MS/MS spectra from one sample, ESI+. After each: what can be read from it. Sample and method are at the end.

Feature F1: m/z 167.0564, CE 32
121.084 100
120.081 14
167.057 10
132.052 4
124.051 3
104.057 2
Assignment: Composition C6H7N4O2+; not identified further. This scan alone may not settle the call. Much of the strong signal is not assigned to this ion. The spectrum may be mixed. Observed at 3.4 min.

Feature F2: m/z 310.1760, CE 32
136.076 100 C8H10NO+
147.077 89 C5H11N2O3+
213.124 46 C10H17N2O3+ loss of C5H7NO
130.050 44 C5H8NO3+
70.065 23 C4H8N+
293.113 10
276.087 10
126.055 9 C6H8NO2+
84.045 9 C4H6NO+
195.113 8 C10H15N2O2+
Assignment: Composition C15H24N3O4+; not identified further. Likely class: Polypeptides. This scan alone may not settle the call. Observed at 3.3 min.

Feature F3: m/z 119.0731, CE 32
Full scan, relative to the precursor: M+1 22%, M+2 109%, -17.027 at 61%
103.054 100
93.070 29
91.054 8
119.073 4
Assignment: Low-mass fragments fit 103.054 C8H7+, 91.054 C7H7+. Observed at 3.4 min.

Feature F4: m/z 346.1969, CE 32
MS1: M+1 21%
171.149 100 C9H19N2O+
72.081 90 C4H10N+
199.144 58 C10H19N2O2+
148.060 24 C5H10NO4+
247.129 18 C10H19N2O5+ loss of C5H9NO
130.050 4 C5H8NO3+
346.196 3 C15H28N3O6+ (precursor)
55.054 3
Assignment: Tentatively Val-Val-Glu, CC(C)C(N)C(=O)NC(C(=O)NC(CCC(=O)O)C(=O)O)C(C)C or a related isomer (C15H27N3O6, [M+H]+). Likely class: Polypeptides. Observed at 3.4 min.
Structure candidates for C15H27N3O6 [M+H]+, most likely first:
  Val-Val-Glu, CC(C)C(N)C(=O)NC(C(=O)NC(CCC(=O)O)C(=O)O)C(C)C 65%
  not listed 35%

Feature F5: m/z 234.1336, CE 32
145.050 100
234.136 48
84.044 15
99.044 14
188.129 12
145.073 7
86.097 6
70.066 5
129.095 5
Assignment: Low-mass fragments fit 145.050 C6H9O4+, 99.044 C5H7O2+, 84.044 C4H6NO+. The spectrum may be mixed. Observed at 3.5 min.

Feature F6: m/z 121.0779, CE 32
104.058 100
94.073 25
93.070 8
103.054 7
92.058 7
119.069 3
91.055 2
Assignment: Low-mass fragments fit 93.070 C7H9+. The spectrum may be mixed. Observed at 3.4 min.

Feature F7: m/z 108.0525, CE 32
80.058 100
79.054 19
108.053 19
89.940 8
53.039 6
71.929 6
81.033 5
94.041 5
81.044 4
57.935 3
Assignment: Precursor loses CO to 80.058. Observed at 3.4 min.

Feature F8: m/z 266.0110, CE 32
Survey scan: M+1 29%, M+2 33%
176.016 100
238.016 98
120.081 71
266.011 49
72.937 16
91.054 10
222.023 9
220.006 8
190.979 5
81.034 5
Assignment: Precursor loses CO to 238.016. Low-mass fragments fit 91.054 C7H7+. Observed at 3.4 min.

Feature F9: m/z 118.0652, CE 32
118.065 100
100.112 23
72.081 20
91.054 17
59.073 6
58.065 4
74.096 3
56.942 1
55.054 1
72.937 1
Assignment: Composition C8H8N+; not identified further. The spectrum may be mixed. Observed at 3.4 min.

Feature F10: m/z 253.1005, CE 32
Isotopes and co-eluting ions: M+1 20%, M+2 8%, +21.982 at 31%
253.100 100 C12H17N2O2S+ (precursor)
209.111 7 C11H17N2S+ loss of CO2
120.081 5 C8H10N+
181.080 1 C9H13N2S+ loss of C3H4O2
235.115 1
110.072 1
Assignment: Tentative composition C12H17N2O2S+. Observed at 3.5 min.
Structure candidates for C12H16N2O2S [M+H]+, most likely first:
  CN(C)c1ccc(C2NC(C(=O)O)CS2)cc1 13%
  not listed 87%

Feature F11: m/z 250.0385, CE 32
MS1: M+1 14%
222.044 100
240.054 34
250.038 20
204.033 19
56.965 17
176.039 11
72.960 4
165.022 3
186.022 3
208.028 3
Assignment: Reads as metal adduct ion. This scan alone may not settle the call. Observed at 3.4 min.

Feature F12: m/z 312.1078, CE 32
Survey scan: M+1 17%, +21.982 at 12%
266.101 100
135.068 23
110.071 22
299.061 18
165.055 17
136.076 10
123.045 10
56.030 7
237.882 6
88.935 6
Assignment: Precursor loses C6H8O6 to 136.076. Low-mass fragments fit 136.076 C8H10NO+, 123.045 C7H7O2+, 110.071 C5H8N3+. Observed at 3.5 min.

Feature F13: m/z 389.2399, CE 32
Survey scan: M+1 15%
129.102 100 C6H13N2O+
240.134 47 C11H18N3O3+
84.081 23 C5H10N+
371.229 22 C17H31N4O5+ loss of H2O
389.240 18 C17H33N4O6+ (precursor)
222.124 9
258.145 8 C11H20N3O4+
260.197 6 C12H26N3O3+
84.044 5 C4H6NO+
86.097 3
Assignment: Tentatively Glu-Lys-Leu, CC(C)CC(NC(=O)C(CCCCN)NC(=O)C(N)CCC(=O)O)C(=O)O or a related isomer (C17H32N4O6, [M+H]+). Likely class: Polypeptides. Observed at 3.3 min.
Structure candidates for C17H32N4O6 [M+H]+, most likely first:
  Glu-Lys-Leu, CC(C)CC(NC(=O)C(CCCCN)NC(=O)C(N)CCC(=O)O)C(=O)O 8%
  Glu-Lys-Ile, CCC(C)C(NC(=O)C(CCCCN)NC(=O)C(N)CCC(=O)O)C(=O)O 5%
  not listed 87%

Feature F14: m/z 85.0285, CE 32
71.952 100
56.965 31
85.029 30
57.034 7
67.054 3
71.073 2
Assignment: Tentative composition C4H5O2+. This ion alone may not settle the call. The spectrum may be mixed. Observed at 3.4 min.

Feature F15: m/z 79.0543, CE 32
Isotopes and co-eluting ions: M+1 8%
79.054 100 C6H7+ (precursor)
53.039 44 C4H5+ loss of C2H2
77.039 6
51.023 4 C4H3+ loss of C2H4
55.018 2
Assignment: Composition C6H7+; not identified further. Observed at 3.4 min.

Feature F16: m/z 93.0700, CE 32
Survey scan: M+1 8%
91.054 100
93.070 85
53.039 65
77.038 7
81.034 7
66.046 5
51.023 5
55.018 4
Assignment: Composition C7H9+; not identified further. Observed at 3.4 min.

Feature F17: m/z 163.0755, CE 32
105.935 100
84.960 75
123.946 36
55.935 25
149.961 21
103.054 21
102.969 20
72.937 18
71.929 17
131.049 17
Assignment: Reads as inorganic or metal-containing ion. The spectrum may be mixed. Observed at 3.4 min.

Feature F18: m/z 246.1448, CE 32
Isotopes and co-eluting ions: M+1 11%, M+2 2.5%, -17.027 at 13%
212.092 100
166.086 84 C9H12NO2+ loss of CH8N2O2
187.108 66 C8H15N2O3+ loss of C2H5NO
141.102 57 C7H13N2O+
229.118 54 C10H17N2O4+ loss of NH3
87.055 42 C3H7N2O+
200.140 32 C9H18N3O2+ loss of CH2O2
86.097 22 C5H12N+
110.024 22 C5H4NO2+
132.102 20 C6H14NO2+
Assignment: C10H20N3O4+; most likely C10H19N3O4 as [M+H]+. No structure assigned. Likely class: Carboxylic acids and derivatives. Observed at 3.5 min.
Structure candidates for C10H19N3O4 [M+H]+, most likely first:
  Asparaginyl-Isoleucine, CCC(C)C(NC(=O)C(N)CC(N)=O)C(=O)O 18%
  Asn-Leu, CC(C)CC(NC(=O)C(N)CC(N)=O)C(=O)O 4%
  not listed 78%

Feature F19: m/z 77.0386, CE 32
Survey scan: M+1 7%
51.023 100 C4H3+ loss of C2H2
77.039 42 C6H5+ (precursor)
53.039 26
50.016 11 C4H2+•
58.631 9
66.553 8
Assignment: Composition C6H5+; not identified further. Observed at 3.4 min.

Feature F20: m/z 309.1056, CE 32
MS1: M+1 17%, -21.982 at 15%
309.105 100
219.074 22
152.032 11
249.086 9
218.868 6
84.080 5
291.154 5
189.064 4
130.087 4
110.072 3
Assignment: Precursor loses C2H4O2 to 249.086. Low-mass fragments fit 130.087 C6H12NO2+, 84.080 C5H10N+. Ranked ion formulas (unconfirmed): C12H18N2NaO6+ (62% of fragment height). Observed at 3.5 min.

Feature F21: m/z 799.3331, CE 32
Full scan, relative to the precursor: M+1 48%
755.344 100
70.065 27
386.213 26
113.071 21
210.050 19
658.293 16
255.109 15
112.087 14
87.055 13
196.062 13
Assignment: Precursor loses CO2 to 755.344. Low-mass fragments fit 113.071 C5H9N2O+, 112.087 C5H10N3+, 87.055 C3H7N2O+, 70.065 C4H8N+. Observed at 3.4 min.

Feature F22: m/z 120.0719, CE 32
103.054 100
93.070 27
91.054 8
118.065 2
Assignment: Tentative composition C8H8N+. What was isolated is the M+2 isotope of that ion. The spectrum may be mixed. Observed at 3.4 min.

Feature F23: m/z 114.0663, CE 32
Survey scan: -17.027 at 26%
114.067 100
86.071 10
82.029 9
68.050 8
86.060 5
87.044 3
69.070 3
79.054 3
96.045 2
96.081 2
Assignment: Likely Creatinine, CN1CC(=O)NC1=N or a close isomer (C4H7N3O, [M+H]+). Observed at 3.4 min.

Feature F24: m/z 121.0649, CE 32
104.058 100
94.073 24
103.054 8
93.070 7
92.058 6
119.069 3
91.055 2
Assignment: Composition C8H9O+; not identified further. The spectrum may be mixed. Observed at 3.4 min.

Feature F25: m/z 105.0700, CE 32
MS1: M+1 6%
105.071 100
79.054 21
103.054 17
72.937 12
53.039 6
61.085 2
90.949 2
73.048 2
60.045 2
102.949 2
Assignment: Composition C8H9+; not identified further. Observed at 3.4 min.

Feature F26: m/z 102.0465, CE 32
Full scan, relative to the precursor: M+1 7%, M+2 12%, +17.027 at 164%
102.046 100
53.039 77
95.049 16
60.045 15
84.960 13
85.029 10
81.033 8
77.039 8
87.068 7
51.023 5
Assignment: No annotation. Observed at 3.4 min.

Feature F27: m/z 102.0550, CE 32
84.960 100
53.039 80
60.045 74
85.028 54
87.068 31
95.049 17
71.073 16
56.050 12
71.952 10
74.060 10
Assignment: Precursor loses NH3 to 85.028, C2H2O to 60.045. Low-mass fragments fit 85.028 C4H5O2+, 74.060 C3H8NO+, 60.045 C2H6NO+, 56.050 C3H6N+, 53.039 C4H5+. The spectrum may be mixed. Observed at 3.4 min.

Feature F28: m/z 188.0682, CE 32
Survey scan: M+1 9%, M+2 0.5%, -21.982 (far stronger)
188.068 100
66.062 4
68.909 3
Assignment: Composition C9H11NNaO2+; not identified further. This ion alone may not settle the call. Observed at 3.4 min.

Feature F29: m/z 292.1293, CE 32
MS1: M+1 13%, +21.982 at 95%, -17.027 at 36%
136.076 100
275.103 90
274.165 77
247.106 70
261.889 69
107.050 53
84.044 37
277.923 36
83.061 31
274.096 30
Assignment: Tentative composition C14H18N3O4+. Observed at 3.3 min.

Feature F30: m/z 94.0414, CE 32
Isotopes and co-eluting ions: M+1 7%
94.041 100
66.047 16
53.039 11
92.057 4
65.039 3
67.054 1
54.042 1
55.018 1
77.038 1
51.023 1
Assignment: Precursor loses CO to 66.047. Low-mass fragments fit 77.038 C6H5+, 65.039 C5H5+, 55.018 C3H3O+, 53.039 C4H5+. Observed at 3.4 min.

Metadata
Species: Homo sapiens
Acquired on: Thermo Q Exactive HF-X Orbitrap
Birth outcome: Not-live birth
Clinical group: normal semen quality
Material: seminal plasma
Sample metadata: chromatography: Reversed phase; Acquity UPLC HSS T3 C18 (100 x 2.1mm, 1.8um); seminal quality: NSQ
Project: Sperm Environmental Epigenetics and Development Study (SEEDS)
